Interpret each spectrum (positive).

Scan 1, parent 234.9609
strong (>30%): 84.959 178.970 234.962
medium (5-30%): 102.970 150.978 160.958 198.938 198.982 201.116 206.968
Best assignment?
Reads as inorganic or metal-containing ion. (p = 0.80). Elutes at 20 s.

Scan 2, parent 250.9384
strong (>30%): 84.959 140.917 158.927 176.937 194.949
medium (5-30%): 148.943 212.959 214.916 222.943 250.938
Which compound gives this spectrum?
Reads as inorganic or metal-containing ion. (p = 0.80). Elutes at 21 s.

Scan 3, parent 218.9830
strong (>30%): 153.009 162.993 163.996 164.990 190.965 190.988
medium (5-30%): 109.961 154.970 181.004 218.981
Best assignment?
Reads as inorganic or metal-containing ion. This scan alone may not settle the call. (p = 0.78). Elutes at 21 s.

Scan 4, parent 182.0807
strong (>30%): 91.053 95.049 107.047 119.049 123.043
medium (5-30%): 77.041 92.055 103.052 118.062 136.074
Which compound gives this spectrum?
The ion is C9H12NO3+. This scan alone may not settle the call. (p = 0.98). Elutes at 25 s.
Peak formulas, by exact mass: 123.043 = C7H7O2+ (loss of C2H5NO) | 119.049 = C8H7O+ (loss of CH5NO2) | 95.049 = C6H7O+ (loss of C3H5NO2) | 91.053 = C7H7+ (loss of C2H5NO3)

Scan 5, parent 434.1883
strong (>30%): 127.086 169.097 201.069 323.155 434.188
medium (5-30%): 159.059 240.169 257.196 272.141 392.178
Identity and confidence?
C17H32N5O4S2+; most likely C17H31N5O4S2 as [M+H]+. No structure assigned. This scan alone may not settle the call. (p = 0.80). Elutes at 41 s.
Peak formulas, by exact mass: 434.188 = precursor | 323.155 = C12H27N4O2S2+ | 272.141 = C12H22N3O2S+ | 257.196 = C12H25N4O2+ | 240.169 = C12H22N3O2+ | 169.097 = C8H13N2O2+ | 159.059 = C6H11N2OS+ | 127.086 = C6H11N2O+

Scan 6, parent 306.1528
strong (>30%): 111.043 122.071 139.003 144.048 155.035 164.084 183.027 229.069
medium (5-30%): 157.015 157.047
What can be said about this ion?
Tentative composition C13H24NO7+. This scan alone may not settle the call. Elutes at 42 s.

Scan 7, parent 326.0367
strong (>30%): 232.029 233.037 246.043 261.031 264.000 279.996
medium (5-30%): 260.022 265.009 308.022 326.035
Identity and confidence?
Likely Urothion, CSc1c(C(O)CO)sc2nc3nc(N)[nH]c(=O)c3nc12 (C11H11N5O3S2, [M+H]+). (p = 0.76). Elutes at 99 s.
Peak formulas, by exact mass: 326.035 = precursor | 264.000 = C9H6N5OS2+ (*c1sc2nc3nc(N)[nH]c(=O)c3nc2c1SC) | 261.031 = C10H7N5O2S+• | 260.022 = C10H6N5O2S+ (loss of CH6OS) | 246.043 = C10H8N5OS+ (loss of CH4O2S) | 232.029 = C9H6N5OS+ (loss of C2H6O2S)
Candidates for C11H11N5O3S2 [M+H]+, with the chance of each: Urothion, CSc1c(C(O)CO)sc2nc3nc(N)[nH]c(=O)c3nc12 (0.76) | not listed (0.24)

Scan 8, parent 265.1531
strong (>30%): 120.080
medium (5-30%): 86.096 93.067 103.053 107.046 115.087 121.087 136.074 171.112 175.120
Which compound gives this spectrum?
C14H21N2O3+; most likely C14H20N2O3 as [M+H]+. No structure assigned. Likely class: Carboxylic acids and derivatives. (p = 0.76). Elutes at 102 s.
Peak formulas, by exact mass: 171.112 = C8H15N2O2+ (loss of C6H6O) | 120.080 = C8H10N+ | 86.096 = C5H12N+

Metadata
Species: Mus musculus
Mass spectrometer: impact
Genotype: ApoE knockout
Material: feces
Study: ApoE-Knockout Mice Hypoxia Antibiotics
Keywords: Fecal, Mouse, Hypoxia
